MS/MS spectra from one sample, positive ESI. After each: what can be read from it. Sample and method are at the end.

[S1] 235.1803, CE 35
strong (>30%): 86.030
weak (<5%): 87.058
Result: Tentative composition C14H23N2O+. Much of the strong signal is not assigned to this ion. RT = 49.5 min

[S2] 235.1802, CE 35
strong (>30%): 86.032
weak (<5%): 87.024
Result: Tentative composition C14H23N2O+. Much of the strong signal is not assigned to this ion. RT = 49.6 min

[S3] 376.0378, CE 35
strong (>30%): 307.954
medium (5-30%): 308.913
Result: Tentative composition C15H17Cl3N3O2+. This scan alone may not settle the call. Much of the strong signal is not assigned to this ion. RT = 49.6 min

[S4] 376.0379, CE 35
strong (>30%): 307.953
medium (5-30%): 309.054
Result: Tentative composition C15H17Cl3N3O2+. Much of the strong signal is not assigned to this ion. RT = 49.6 min

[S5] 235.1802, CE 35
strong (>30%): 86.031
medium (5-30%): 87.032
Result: Tentative composition C14H23N2O+. Much of the strong signal is not assigned to this ion. RT = 49.6 min

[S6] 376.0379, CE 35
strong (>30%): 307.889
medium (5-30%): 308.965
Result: Ion formula C15H17Cl3N3O2+; adduct and structure open. This scan alone may not settle the call. Much of the strong signal is not assigned to this ion. RT = 49.6 min

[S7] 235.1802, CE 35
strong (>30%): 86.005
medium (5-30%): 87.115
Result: Tentative composition C14H23N2O+. Much of the strong signal is not assigned to this ion. RT = 49.6 min

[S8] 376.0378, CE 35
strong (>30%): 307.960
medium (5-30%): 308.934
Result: Tentative composition C15H17Cl3N3O2+. This scan alone may not settle the call. Much of the strong signal is not assigned to this ion. RT = 49.6 min

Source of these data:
Source given for the study: Cucurbita maxima
Acquired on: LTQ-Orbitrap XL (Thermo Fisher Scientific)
This injection: isolate: KDRI2022_SE67_CM0001; treatment: raw; organism: Cucurbita maxima; tissue: fruit
Project: LC-MS analysis of boiled squash
